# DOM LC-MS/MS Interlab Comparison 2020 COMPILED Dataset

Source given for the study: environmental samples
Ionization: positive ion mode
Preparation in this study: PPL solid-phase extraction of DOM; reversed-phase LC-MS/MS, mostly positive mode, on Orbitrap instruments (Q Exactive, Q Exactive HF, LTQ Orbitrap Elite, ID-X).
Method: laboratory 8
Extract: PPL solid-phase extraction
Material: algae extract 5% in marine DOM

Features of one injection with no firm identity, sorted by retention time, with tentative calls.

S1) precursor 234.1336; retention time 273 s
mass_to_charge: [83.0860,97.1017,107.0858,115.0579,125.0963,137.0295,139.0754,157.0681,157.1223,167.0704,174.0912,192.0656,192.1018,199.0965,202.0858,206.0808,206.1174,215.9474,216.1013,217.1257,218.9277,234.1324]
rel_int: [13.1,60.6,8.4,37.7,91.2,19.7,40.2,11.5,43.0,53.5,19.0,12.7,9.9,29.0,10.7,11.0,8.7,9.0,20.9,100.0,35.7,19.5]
ion: ["C6H11+","C7H13+","C8H11+",null,"C8H13O+",null,"C8H11O2+ (C2H9NO3 lost)",null,"C9H17O2+ (CH3NO3 lost)","C9H11O3+ (CH9NO2 lost)",null,null,null,"C10H15O4+ (H2O + NH3 lost)",null,null,null,null,null,null,null,"C10H20NO5+ (precursor)"]
Assignment: C10H20NO5+; most likely C10H16O5 as [M+NH4]+. No structure assigned. This scan alone may not settle the call. (p = 0.92)

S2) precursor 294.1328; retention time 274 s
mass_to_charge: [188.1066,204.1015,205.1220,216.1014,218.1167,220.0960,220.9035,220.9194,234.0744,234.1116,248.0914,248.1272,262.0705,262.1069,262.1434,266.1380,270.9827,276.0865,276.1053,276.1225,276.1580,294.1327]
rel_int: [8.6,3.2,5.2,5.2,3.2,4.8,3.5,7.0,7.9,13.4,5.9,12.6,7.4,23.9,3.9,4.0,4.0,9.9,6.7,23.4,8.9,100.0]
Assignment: Ion formula C15H20NO5+; adduct and structure open. This scan alone may not settle the call.

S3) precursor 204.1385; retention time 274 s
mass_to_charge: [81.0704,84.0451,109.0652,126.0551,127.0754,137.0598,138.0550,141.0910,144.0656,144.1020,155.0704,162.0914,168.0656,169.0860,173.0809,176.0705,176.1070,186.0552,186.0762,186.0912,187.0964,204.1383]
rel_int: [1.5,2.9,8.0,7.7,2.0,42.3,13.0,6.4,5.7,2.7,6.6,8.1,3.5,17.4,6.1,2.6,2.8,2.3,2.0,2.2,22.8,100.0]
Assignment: Tentative composition C13H18NO+. Possibly formed in the source.

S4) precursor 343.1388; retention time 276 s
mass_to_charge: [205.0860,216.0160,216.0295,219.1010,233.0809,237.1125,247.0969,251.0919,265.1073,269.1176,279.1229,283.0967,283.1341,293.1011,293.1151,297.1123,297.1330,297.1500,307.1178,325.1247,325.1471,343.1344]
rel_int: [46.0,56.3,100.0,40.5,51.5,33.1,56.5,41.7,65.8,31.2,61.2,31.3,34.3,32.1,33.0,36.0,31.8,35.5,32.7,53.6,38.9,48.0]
ion: ["C12H13O3+",null,null,null,"C13H13O4+","C13H17O4+","C14H15O4+ (C2H8O4 lost)","C13H15O5+ (C3H8O3 lost)","C14H17O5+ (C2H6O3 lost)",null,"C15H19O5+ (CH2O2 + H2O lost)",null,null,null,null,null,"C15H21O6+ (CH2O2 lost)",null,"C16H19O6+ (2 H2O lost)",null,null,null]
Assignment: Ion formula C16H23O8+; adduct and structure open. This ion alone may not settle the call. (p = 0.96)

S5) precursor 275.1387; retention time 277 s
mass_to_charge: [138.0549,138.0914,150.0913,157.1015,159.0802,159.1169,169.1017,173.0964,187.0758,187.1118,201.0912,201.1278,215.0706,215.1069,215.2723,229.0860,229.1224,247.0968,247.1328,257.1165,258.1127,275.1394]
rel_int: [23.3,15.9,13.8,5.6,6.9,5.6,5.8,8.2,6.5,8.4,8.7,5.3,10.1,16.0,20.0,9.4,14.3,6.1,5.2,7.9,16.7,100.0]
ion: ["C7H8NO2+","C8H12NO+","C9H12NO+","C12H13+","C11H11O+","C12H15+","C13H13+","C12H13O+","C12H11O2+ (C3H8N2O lost)","C13H15O+ (C2H4N2O2 lost)","C13H13O2+ (C2H6N2O lost)","C14H17O+ (CH2N2O2 lost)","C13H11O3+ (C2H8N2 lost)","C14H15O2+ (CH4N2O lost)",null,"C14H13O3+ (CH6N2 lost)",null,null,null,null,"C15H16NO3+ (NH3 lost)","C15H19N2O3+ (precursor)"]
Assignment: Tentative composition C15H19N2O3+. (p = 0.59)

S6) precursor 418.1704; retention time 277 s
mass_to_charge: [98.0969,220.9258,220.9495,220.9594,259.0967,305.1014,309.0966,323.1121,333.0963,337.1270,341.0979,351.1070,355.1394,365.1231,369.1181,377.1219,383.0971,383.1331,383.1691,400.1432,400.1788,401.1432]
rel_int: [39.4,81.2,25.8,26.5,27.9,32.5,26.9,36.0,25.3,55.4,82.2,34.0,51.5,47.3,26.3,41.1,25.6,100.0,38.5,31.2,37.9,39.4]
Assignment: Tentative composition C18H28NO10+.

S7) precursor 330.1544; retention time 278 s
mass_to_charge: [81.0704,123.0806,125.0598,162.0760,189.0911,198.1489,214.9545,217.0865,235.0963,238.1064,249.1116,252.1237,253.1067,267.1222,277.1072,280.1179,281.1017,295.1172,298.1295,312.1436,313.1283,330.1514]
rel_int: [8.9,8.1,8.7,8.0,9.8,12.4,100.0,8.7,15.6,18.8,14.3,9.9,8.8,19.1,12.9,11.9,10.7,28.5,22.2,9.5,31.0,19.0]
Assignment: Ion formula C15H24NO7+; adduct and structure open.

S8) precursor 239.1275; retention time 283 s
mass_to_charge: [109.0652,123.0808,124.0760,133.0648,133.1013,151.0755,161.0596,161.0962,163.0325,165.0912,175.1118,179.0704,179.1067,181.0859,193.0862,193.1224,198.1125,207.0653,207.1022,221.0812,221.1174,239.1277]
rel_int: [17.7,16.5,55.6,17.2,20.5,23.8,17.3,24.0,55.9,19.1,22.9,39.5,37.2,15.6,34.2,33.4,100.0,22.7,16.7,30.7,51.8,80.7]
ion: ["C7H9O+","C8H11O+",null,"C9H9O+","C10H13+","C9H11O2+ (C4H8O2 lost)","C10H9O2+ (C3H10O2 lost)","C11H13O+ (C2H6O3 lost)",null,"C10H13O2+ (C3H6O2 lost)","C12H15O+ (CH2O2 + H2O lost)","C10H11O3+ (C3H8O lost)","C11H15O2+ (C2H4O2 lost)","C10H13O3+ (C3H6O lost)","C11H13O3+ (C2H6O lost)","C12H17O2+ (CH2O2 lost)",null,null,"C12H15O3+ (CH4O lost)",null,"C13H17O3+ (H2O lost)","C13H19O4+ (precursor)"]
Assignment: C13H19O4+; most likely C13H18O4 as [M+H]+. No structure assigned. (p = 0.86)

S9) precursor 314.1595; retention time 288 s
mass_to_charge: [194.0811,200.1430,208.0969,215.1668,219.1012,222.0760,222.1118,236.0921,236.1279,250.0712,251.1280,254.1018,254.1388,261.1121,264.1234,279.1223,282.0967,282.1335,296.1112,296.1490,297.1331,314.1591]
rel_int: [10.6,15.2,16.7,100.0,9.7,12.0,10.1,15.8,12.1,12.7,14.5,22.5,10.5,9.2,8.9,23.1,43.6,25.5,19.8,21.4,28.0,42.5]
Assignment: Ion formula C15H24NO6+; adduct and structure open.

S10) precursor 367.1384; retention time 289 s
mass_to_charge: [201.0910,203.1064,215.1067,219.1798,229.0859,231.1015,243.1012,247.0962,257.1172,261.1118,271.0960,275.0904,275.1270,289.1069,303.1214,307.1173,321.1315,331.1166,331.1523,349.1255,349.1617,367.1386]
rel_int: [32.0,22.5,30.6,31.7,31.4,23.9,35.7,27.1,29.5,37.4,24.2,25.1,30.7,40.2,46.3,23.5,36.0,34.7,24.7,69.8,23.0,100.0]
ion: ["C13H13O2+","C13H15O2+","C14H15O2+",null,"C14H13O3+","C14H15O3+","C15H15O3+","C14H15O4+","C16H17O3+","C15H17O4+",null,null,null,"C16H17O5+ (C2H6O3 lost)",null,"C16H19O6+ (C2H4O2 lost)",null,null,null,null,null,"C18H23O8+ (precursor)"]
Assignment: C18H23O8+; most likely C18H22O8 as [M+H]+. No structure assigned. (p = 0.88)

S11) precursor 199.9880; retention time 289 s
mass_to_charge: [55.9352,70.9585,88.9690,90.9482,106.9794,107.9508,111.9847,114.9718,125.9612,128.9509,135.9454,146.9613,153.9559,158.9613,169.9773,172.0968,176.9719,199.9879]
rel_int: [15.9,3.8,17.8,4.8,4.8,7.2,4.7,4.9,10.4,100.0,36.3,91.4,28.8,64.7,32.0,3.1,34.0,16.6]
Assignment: Reads as inorganic or metal-containing ion. (p = 0.80)

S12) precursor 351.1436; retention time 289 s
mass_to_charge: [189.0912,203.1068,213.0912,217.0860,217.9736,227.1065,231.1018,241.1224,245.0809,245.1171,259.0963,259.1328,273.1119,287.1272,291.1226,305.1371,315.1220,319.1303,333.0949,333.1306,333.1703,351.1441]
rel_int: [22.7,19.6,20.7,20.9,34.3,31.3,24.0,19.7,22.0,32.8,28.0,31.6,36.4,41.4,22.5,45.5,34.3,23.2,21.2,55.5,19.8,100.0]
ion: ["C12H13O2+","C13H15O2+","C14H13O2+","C13H13O3+",null,"C15H15O2+","C14H15O3+","C16H17O2+","C14H13O4+","C15H17O3+","C15H15O4+ (C3H8O3 lost)","C16H19O3+ (C2H4O4 lost)","C16H17O4+ (C2H6O3 lost)",null,"C16H19O5+ (C2H4O2 lost)",null,null,null,null,null,null,"C18H23O7+ (precursor)"]
Assignment: C18H23O7+; most likely C18H22O7 as [M+H]+. No structure assigned. (p = 0.85)

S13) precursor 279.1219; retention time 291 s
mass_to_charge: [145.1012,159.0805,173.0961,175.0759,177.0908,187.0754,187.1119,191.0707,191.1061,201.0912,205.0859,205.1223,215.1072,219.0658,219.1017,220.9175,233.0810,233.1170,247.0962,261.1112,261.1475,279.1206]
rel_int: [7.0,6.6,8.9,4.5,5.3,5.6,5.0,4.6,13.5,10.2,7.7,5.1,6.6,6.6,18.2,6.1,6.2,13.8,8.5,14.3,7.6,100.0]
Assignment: Neutral losses: H2O to 261.1112, CH4O to 247.0962, CH2O2 to 233.1170, C2H4O2 to 219.1017. Fragments with one fitting formula: 145.1012 C11H13+.

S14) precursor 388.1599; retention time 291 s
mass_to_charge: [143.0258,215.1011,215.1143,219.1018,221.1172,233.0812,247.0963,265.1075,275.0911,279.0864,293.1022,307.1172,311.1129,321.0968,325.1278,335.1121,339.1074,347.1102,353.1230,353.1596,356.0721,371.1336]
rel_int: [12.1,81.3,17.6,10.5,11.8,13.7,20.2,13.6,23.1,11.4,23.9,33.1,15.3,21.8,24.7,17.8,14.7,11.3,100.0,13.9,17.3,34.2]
ion: [null,null,null,"C13H15O3+","C13H17O3+",null,"C14H15O4+","C14H17O5+","C15H15O5+","C14H15O6+","C15H17O6+ (C2H9NO3 lost)","C16H19O6+ (CH7NO3 lost)","C15H19O7+ (C2H7NO2 lost)","C16H17O7+ (CH9NO2 lost)","C16H21O7+ (CH5NO2 lost)","C17H19O7+ (2 H2O + NH3 lost)","C16H19O8+ (CH7NO lost)",null,"C17H21O8+ (H2O + NH3 lost)",null,null,"C17H23O9+ (NH3 lost)"]
Assignment: Tentative composition C17H26NO9+. (p = 0.87)

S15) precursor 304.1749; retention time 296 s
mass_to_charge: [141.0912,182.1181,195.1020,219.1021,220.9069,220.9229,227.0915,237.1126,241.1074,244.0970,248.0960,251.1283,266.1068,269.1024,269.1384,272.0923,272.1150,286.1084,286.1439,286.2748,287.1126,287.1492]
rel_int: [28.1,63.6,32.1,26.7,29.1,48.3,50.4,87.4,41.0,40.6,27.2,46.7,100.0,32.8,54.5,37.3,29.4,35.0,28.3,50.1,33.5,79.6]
ion: ["C8H13O2+","C10H16NO2+","C11H15O3+","C13H15O3+ (CH11NO3 lost)",null,null,"C11H15O5+ (C3H11NO lost)","C13H17O4+ (CH9NO2 lost)","C12H17O5+ (C2H9NO lost)",null,null,"C14H19O4+ (2 H2O + NH3 lost)",null,null,"C14H21O5+ (H2O + NH3 lost)",null,null,null,null,null,null,"C14H23O6+ (NH3 lost)"]
Assignment: Tentative composition C14H26NO6+. (p = 0.54)

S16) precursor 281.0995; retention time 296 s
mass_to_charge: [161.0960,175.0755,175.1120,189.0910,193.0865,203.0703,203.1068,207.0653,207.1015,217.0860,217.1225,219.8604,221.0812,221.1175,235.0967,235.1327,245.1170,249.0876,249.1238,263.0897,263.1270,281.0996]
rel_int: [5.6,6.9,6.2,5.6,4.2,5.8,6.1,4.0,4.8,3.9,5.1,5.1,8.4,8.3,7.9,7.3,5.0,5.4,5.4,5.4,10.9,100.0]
ion: ["C11H13O+","C11H11O2+",null,"C12H13O2+ (H5NaO4 lost)","C11H13O3+ (CH5NaO3 lost)","C12H11O3+ (H7NaO3 lost)",null,"C11H11O4+ (CH7NaO2 lost)","C12H15O3+ (H3NaO3 lost)",null,null,null,"C12H13O4+ (H5NaO2 lost)",null,null,null,null,null,null,"C12H16NaO5+ (H2O lost)",null,"C12H18NaO6+ (precursor)"]
Assignment: Ion formula C12H18NaO6+; adduct and structure open. This ion alone may not settle the call. (p = 0.98)

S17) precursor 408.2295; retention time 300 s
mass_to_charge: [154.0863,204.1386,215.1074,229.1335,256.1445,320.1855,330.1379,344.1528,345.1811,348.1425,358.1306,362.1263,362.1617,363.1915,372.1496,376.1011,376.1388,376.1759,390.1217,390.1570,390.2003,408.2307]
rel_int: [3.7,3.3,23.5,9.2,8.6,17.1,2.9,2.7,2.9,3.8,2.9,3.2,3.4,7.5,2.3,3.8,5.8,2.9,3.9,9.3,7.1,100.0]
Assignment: Fragments with one fitting formula: 154.0863 C8H12NO2+.

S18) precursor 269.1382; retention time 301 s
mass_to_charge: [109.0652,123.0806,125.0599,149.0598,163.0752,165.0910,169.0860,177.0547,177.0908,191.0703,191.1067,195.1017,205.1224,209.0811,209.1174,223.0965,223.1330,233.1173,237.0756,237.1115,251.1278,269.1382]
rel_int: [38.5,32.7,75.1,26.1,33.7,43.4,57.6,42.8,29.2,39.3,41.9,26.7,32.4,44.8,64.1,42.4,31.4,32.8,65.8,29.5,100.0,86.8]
ion: ["C7H9O+","C8H11O+","C7H9O2+","C9H9O2+","C10H11O2+","C10H13O2+","C9H13O3+",null,"C11H13O2+ (C3H8O3 lost)","C11H11O3+ (C3H10O2 lost)","C12H15O2+ (C2H6O3 lost)","C11H15O3+ (C3H6O2 lost)","C13H17O2+ (CH2O2 + H2O lost)","C11H13O4+ (C3H8O lost)","C12H17O3+ (C2H4O2 lost)","C12H15O4+ (C2H6O lost)","C13H19O3+ (CH2O2 lost)","C14H17O3+ (2 H2O lost)",null,null,"C14H19O4+ (H2O lost)","C14H21O5+ (precursor)"]
Assignment: C14H21O5+; most likely C14H20O5 as [M+H]+. No structure assigned. (p = 0.89)

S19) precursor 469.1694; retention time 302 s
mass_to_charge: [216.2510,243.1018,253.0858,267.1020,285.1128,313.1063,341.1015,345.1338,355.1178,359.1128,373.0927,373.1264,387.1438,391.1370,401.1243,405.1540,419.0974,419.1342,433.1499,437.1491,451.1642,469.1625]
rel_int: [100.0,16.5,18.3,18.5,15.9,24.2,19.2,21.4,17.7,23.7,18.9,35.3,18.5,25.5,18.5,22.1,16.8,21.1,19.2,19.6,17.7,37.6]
ion: [null,"C15H15O3+","C16H13O3+",null,"C17H17O4+",null,"C19H17O6+","C19H21O6+","C20H19O6+","C19H19O7+","C19H17O8+ (C3H12O3 lost)",null,"C21H23O7+ (CH6O4 lost)",null,"C21H21O8+ (CH8O3 lost)","C21H25O8+ (CH2O2 + H2O lost)",null,"C21H23O9+ (CH6O2 lost)","C22H25O9+ (2 H2O lost)",null,null,null]
Assignment: Tentative composition C22H29O11+. This scan alone may not settle the call. (p = 0.88)

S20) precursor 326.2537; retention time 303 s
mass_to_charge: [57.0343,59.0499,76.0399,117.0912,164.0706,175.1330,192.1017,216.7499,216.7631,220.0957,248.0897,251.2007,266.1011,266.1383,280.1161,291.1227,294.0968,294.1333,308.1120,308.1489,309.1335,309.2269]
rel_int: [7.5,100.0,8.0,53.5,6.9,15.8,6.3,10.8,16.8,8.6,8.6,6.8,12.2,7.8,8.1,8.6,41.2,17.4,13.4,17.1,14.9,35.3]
ion: ["C3H5O+","C3H7O+",null,"C6H13O2+",null,"C9H19O3+",null,null,null,null,null,null,null,null,null,null,null,null,null,null,null,"C15H33O6+ (NH3 lost)"]
Assignment: Likely PPG (5), CC(O)COC(C)COC(C)COC(C)COC(C)CO or a close isomer (C15H32O6, [M+NH4]+). Likely class: Organooxygen compounds. (p = 0.77).
Candidates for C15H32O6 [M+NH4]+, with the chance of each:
  PPG (5), CC(O)COC(C)COC(C)COC(C)COC(C)CO, p=0.27
  OCCCOCCCOCCCOCCCOCCCO, p=0.09
  something else, p=0.64

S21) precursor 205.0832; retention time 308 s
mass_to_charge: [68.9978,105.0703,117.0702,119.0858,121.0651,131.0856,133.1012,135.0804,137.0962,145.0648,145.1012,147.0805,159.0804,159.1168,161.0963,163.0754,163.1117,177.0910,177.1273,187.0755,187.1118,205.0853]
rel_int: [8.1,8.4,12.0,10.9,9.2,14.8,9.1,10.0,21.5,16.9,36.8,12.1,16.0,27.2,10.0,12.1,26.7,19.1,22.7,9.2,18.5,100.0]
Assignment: Tentative composition C10H14NaO3+.

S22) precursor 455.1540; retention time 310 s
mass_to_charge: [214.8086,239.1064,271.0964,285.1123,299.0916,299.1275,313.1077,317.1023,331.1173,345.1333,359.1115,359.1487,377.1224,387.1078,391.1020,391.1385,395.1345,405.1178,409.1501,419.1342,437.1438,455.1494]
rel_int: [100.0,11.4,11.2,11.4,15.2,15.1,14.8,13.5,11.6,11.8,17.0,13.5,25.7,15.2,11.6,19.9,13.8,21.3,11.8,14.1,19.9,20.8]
ion: [null,"C16H15O2+","C16H15O4+","C17H17O4+",null,"C18H19O4+","C18H17O5+","C17H17O6+","C18H19O6+","C19H21O6+",null,"C20H23O6+ (CH4O5 lost)",null,"C20H19O8+ (CH8O3 lost)","C19H19O9+ (C2H8O2 lost)","C20H23O8+ (CH2O2 + H2O lost)","C19H23O9+ (C2H4O2 lost)","C20H21O9+ (CH6O2 lost)","C20H25O9+ (CH2O2 lost)","C21H23O9+ (2 H2O lost)","C21H25O10+ (H2O lost)",null]
Assignment: C21H27O11+; most likely C21H26O11 as [M+H]+. No structure assigned. (p = 0.93).
Candidates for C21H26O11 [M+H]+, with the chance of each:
  COC1C(=O)OC2OC34C(=O)OC5C(O)C(C(C)(C)C)C21C53C(O)C1OC(=O)C(C)C14O, p=0.17
  COC(=O)C12OCC34C(CC5C(C)=C(O)C(=O)C(O)C5(C)C3C(O)C1O)OC(=O)C(O)C24 (in silico), p=0.12
  COC(=O)C12OCC34C(CC5C(C)=CC(=O)C(O)C5(C)C3C(O)C1O)OC(=O)C(O)C24O (in silico), p=0.03
  something else, p=0.68
